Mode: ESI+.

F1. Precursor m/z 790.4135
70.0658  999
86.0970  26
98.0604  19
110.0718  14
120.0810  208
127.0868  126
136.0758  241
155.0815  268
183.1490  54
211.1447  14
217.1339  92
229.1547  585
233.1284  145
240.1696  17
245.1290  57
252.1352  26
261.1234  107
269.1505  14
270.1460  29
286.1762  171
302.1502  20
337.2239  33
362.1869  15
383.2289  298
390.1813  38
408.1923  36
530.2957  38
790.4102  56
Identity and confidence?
Tentatively CCC(C)C(NC(=O)C1CCCN1C(=O)CNC(=O)C1CCCN1C(=O)C(Cc1ccccc1)NC(=O)C1CCCN1C(=O)C(N)Cc1ccc(O)cc1)C(=O)O or a related isomer (C41H55N7O9, [M+H]+). Retention 2.5 min.
Peak formulas, by exact mass: 70.0658 C4H8N+; 120.0810 C8H10N+; 127.0868 C6H11N2O+; 136.0758 C8H10NO+; 155.0815 C7H11N2O2+; 183.1490 C10H19N2O+; 217.1339 C13H17N2O+; 229.1547 C11H21N2O3+; 233.1284 C13H17N2O2+; 245.1290 C14H17N2O2+; 261.1234 C14H17N2O3+; 286.1762 C13H24N3O4+; 790.4102 C41H56N7O9+ precursor
Structure candidates for C41H55N7O9 [M+H]+, most likely first: 70% CCC(C)C(NC(=O)C1CCCN1C(=O)CNC(=O)C1CCCN1C(=O)C(Cc1ccccc1)NC(=O)C1CCCN1C(=O)C(N)Cc1ccc(O)cc1)C(=O)O; 3% CC(C)CC(NC(=O)C1CCCN1C(=O)CNC(=O)C1CCCN1C(=O)C(Cc1ccccc1)NC(=O)C1CCCN1C(=O)C(N)Cc1ccc(O)cc1)C(=O)O (in silico); 27% something else

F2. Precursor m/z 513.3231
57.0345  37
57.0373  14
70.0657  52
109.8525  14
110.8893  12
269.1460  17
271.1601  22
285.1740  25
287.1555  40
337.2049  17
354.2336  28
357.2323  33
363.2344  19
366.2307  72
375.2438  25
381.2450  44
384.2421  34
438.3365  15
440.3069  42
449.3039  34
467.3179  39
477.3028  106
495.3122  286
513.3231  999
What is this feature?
Mass differences fit 2 H2O to 477.3028, CH2O2 to 467.3179. Small ions: 70.0657 C4H8N+. Retention 2.5 min.

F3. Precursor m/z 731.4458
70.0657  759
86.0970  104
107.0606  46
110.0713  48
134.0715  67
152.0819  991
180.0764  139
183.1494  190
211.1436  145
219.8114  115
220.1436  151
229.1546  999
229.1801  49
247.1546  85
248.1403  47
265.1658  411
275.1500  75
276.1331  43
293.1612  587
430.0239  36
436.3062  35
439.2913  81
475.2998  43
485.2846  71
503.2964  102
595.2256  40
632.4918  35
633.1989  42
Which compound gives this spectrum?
Small ions: 152.0819 C7H10N3O+, 134.0715 C7H8N3+, 86.0970 C5H12N+, 70.0657 C4H8N+. Retention 2.5 min.

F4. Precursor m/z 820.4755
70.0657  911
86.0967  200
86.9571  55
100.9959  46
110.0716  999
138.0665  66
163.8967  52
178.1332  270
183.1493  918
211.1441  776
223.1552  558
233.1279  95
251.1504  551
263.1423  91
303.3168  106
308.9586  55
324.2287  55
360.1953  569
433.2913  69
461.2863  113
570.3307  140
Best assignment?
Small ions: 138.0665 C6H8N3O+, 110.0716 C5H8N3+, 86.0967 C5H12N+, 70.0657 C4H8N+. Retention 2.5 min.

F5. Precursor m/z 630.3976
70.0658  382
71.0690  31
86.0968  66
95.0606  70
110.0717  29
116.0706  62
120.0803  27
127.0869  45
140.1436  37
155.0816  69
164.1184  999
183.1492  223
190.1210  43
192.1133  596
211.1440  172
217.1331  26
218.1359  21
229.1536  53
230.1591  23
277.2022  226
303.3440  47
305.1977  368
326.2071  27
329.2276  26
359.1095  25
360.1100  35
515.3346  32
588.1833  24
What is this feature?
Tentative composition C32H52N7O6+. Retention 2.5 min.
Peak formulas, by exact mass: 70.0658 C4H8N+; 86.0968 C5H12N+; 95.0606 C5H7N2+; 116.0706 C5H10NO2+; 127.0869 C6H11N2O+; 155.0816 C7H11N2O2+; 164.1184 C9H14N3+; 183.1492 C10H19N2O+; 192.1133 C10H14N3O+; 211.1440 C11H19N2O2+; 305.1977 C16H25N4O2+

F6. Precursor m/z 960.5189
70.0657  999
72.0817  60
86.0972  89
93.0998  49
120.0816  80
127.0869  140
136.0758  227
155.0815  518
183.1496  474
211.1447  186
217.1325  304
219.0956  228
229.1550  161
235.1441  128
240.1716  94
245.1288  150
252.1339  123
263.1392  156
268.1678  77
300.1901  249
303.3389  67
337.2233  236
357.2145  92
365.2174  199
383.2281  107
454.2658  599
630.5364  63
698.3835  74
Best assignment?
Likely formula C49H69N9O11 ([M+H]+, ion C49H70N9O11+). Class: Carboxylic acids and derivatives. Retention 2.5 min.
Peak formulas, by exact mass: 70.0657 C4H8N+; 72.0817 C4H10N+; 86.0972 C5H12N+; 120.0816 C8H10N+; 127.0869 C6H11N2O+; 136.0758 C8H10NO+; 155.0815 C7H11N2O2+; 183.1496 C10H19N2O+; 211.1447 C11H19N2O2+; 217.1325 C11H15N5+•; 229.1550 C11H21N2O3+; 235.1441 C13H19N2O2+; 240.1716 C12H22N3O2+; 245.1288 C14H17N2O2+; 252.1339 C10H16N6O2+•; 263.1392 C14H19N2O3+; 300.1901 C10H22N9O2+; 337.2233 C16H33O7+; 365.2174 C17H33O8+; 383.2281 C17H35O9+

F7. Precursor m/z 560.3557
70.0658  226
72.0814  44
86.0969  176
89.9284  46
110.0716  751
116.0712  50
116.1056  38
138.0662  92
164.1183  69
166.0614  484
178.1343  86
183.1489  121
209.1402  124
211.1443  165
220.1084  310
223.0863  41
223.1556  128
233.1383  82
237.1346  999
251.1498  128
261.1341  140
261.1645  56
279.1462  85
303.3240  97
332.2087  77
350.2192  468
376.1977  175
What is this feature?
Likely formula C28H45N7O5 ([M+H]+, ion C28H46N7O5+). Retention 2.5 min.
Peak formulas, by exact mass: 70.0658 C4H8N+; 72.0814 C4H10N+; 86.0969 C5H12N+; 110.0716 C5H8N3+; 116.0712 C5H10NO2+; 138.0662 C6H8N3O+; 164.1183 C9H14N3+; 166.0614 C7H8N3O2+; 178.1343 C10H16N3+; 183.1489 C10H19N2O+; 209.1402 C10H17N4O+; 211.1443 C11H19N2O2+; 220.1084 C11H14N3O2+; 223.0863 C14H11N2O+; 233.1383 C11H21O5+; 237.1346 C11H17N4O2+; 251.1498 C10H17N7O+•; 261.1341 C11H15N7O+•; 261.1645 C20H21+; 279.1462 C13H19N4O3+; 303.3240 C15H39N6+; 332.2087 C17H26N5O2+; 350.2192 C17H28N5O3+

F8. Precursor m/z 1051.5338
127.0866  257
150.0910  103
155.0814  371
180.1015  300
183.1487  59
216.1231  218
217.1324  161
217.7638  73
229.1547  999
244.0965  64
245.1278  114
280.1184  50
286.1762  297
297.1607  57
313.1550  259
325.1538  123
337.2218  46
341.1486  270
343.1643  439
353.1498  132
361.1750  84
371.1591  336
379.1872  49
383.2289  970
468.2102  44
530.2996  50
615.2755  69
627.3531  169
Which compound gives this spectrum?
Likely formula C52H74N8O15 ([M+H]+, ion C52H75N8O15+). Class: Carboxylic acids and derivatives. Retention 2.6 min.
Peak formulas, by exact mass: 127.0866 C6H11N2O+; 150.0910 C9H12NO+; 155.0814 C7H11N2O2+; 216.1231 C10H18NO4+; 229.1547 C11H21N2O3+; 245.1278 C12H15N5O+•; 280.1184 C14H18NO5+; 286.1762 C13H24N3O4+; 297.1607 C18H21N2O2+; 313.1550 C18H21N2O3+; 341.1486 C15H17N8O2+; 343.1643 C15H19N8O2+; 353.1498 C20H21N2O4+; 361.1750 C15H21N8O3+; 371.1591 C16H19N8O3+; 379.1872 C19H27N2O6+

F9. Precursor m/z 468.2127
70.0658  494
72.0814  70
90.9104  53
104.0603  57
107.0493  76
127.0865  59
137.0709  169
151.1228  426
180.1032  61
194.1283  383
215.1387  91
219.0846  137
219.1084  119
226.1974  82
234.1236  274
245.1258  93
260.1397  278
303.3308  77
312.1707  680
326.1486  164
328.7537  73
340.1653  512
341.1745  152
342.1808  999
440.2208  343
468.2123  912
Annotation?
Small ions: 137.0709 C7H9N2O+, 127.0865 C6H11N2O+, 107.0493 C7H7O+, 72.0814 C4H10N+, 70.0658 C4H8N+. Retention 2.6 min.

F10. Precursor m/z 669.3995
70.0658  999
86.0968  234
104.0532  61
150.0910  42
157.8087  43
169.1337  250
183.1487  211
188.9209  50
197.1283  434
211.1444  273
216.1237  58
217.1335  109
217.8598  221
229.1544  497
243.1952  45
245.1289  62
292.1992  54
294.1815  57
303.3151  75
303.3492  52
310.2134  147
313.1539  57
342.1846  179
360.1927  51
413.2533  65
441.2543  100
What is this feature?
Tentative composition C32H57N6O7S+. Retention 2.6 min.
Peak formulas, by exact mass: 70.0658 C4H8N+; 86.0968 C5H12N+; 104.0532 C4H10NS+; 150.0910 C9H12NO+; 169.1337 C9H17N2O+; 197.1283 C10H17N2O2+; 211.1444 C11H19N2O2+; 216.1237 C10H18NO4+; 217.1335 C13H17N2O+; 229.1544 C11H21N2O3+; 243.1952 C14H27O3+; 245.1289 C14H17N2O2+; 292.1992 C11H26N5O4+; 294.1815 C15H24N3O3+; 310.2134 C16H28N3O3+; 441.2543 C21H37N4O4S+
Structure candidates for C32H56N6O7S [M+H]+, most likely first: 11% CCC(C)C(NC(=O)C(CCSC)NC(=O)C(CC(C)C)NC(=O)C(NC(=O)C1CCCN1)C(C)C)C(=O)N1CCCC1C(=O)O (in silico); 89% something else

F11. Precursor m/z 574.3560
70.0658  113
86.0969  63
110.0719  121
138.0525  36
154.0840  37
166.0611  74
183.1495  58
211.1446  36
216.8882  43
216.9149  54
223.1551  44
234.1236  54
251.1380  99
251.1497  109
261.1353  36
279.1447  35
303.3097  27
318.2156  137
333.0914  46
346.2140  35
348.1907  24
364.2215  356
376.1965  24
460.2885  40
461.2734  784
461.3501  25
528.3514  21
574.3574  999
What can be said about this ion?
Tentative composition C28H49N5NaO6+. Retention 2.6 min.
Peak formulas, by exact mass: 70.0658 C4H8N+; 86.0969 C5H12N+; 110.0719 C5H8N3+; 138.0525 C5H9NNaO2+; 154.0840 C6H13NNaO2+; 166.0611 C7H8N3O2+; 183.1495 C10H19N2O+; 211.1446 C11H19N2O2+; 234.1236 C12H16N3O2+; 251.1380 C11H20N2NaO3+; 251.1497 C11H23O6+; 261.1353 C13H17N4O2+; 318.2156 C16H29N3NaO2+; 346.2140 C19H28N3O3+; 364.2215 C17H31N3NaO4+; 461.2734 C22H38N4NaO5+; 574.3574 C28H49N5NaO6+ precursor

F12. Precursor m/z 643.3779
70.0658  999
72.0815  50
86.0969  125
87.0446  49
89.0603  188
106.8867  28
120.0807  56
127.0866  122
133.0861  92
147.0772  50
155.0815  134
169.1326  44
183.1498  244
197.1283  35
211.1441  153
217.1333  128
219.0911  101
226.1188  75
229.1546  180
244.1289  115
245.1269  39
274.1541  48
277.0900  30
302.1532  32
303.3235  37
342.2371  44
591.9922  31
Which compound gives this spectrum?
Small ions: 155.0815 C7H11N2O2+, 147.0772 C5H11N2O3+, 133.0861 C6H13O3+, 127.0866 C6H11N2O+, 120.0807 C8H10N+, 89.0603 C4H9O2+, 86.0969 C5H12N+, 70.0658 C4H8N+. Retention 2.6 min.

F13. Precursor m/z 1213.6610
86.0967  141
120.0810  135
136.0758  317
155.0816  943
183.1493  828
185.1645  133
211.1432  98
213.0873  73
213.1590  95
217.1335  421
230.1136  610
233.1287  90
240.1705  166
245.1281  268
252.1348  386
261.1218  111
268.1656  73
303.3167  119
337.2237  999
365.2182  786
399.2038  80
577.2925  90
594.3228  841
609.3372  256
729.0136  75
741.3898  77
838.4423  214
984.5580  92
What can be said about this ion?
Tentatively CCC(C)C(NC(=O)C1CCCN1C(=O)CNC(=O)C1CCCN1C(=O)C(Cc1ccccc1)NC(=O)C1CCCN1C(=O)C(Cc1ccc(O)cc1)NC(=O)C(NC(=O)C(N)CC(C)C)C(C)C)C(=O)N1CCCC1C(=O)NC(CC(N)=O)C(=O)O or a related isomer (C61H88N12O14, [M+H]+). Retention 2.6 min.
Peak formulas, by exact mass: 86.0967 C5H12N+; 120.0810 C8H10N+; 136.0758 C8H10NO+; 155.0816 C7H11N2O2+; 183.1493 C10H19N2O+; 185.1645 C10H21N2O+; 213.0873 C9H13N2O4+; 217.1335 C13H17N2O+; 230.1136 C9H16N3O4+; 233.1287 C13H17N2O2+; 240.1705 C12H22N3O2+; 245.1281 C12H15N5O+•; 252.1348 C12H18N3O3+; 261.1218 C10H13N8O+; 268.1656 C13H22N3O3+; 365.2182 C17H33O8+; 399.2038 C21H27N4O4+
Structure candidates for C61H88N12O14 [M+H]+, most likely first: 29% CCC(C)C(NC(=O)C1CCCN1C(=O)CNC(=O)C1CCCN1C(=O)C(Cc1ccccc1)NC(=O)C1CCCN1C(=O)C(Cc1ccc(O)cc1)NC(=O)C(NC(=O)C(N)CC(C)C)C(C)C)C(=O)N1CCCC1C(=O)NC(CC(N)=O)C(=O)O; 71% something else

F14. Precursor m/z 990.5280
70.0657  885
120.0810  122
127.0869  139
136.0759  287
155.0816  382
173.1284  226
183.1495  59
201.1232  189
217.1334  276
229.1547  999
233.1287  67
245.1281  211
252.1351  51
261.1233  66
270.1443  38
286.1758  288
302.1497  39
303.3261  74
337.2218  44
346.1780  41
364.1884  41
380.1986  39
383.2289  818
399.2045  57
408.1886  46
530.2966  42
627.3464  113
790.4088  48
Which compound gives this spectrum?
Likely formula C50H71N9O12 ([M+H]+, ion C50H72N9O12+). Retention 2.6 min.
Peak formulas, by exact mass: 70.0657 C4H8N+; 120.0810 C8H10N+; 127.0869 C6H11N2O+; 136.0759 C8H10NO+; 155.0816 C7H11N2O2+; 173.1284 C8H17N2O2+; 183.1495 C10H19N2O+; 201.1232 C9H17N2O3+; 217.1334 C13H17N2O+; 229.1547 C11H21N2O3+; 233.1287 C13H17N2O2+; 245.1281 C12H15N5O+•; 252.1351 C12H18N3O3+; 261.1233 C14H17N2O3+; 286.1758 C11H22N6O3+•

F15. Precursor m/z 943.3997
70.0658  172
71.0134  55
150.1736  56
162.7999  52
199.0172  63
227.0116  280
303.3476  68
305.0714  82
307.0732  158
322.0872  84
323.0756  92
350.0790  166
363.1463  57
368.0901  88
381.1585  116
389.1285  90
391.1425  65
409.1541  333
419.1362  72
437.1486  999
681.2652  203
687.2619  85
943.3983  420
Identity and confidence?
Small ions: 71.0134 C3H3O2+, 70.0658 C4H8N+. Retention 2.7 min.

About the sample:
Sample origin: Staphylococcus
Instrument: Q Exactive HF
Study design: Butanol-extracted peptides from bacterial culture supernatants of Staphylococcus were analysed by non-targeted LC-MS/MS. The design includes heterologous expression of an antimicrobial peptide gene cluster and knockouts of individual cluster genes, plus cultures in different media.
Preparation in this study: Butanol extraction of culture supernatant; LC-MS/MS on Q Exactive HF.
Medium: TSB
Data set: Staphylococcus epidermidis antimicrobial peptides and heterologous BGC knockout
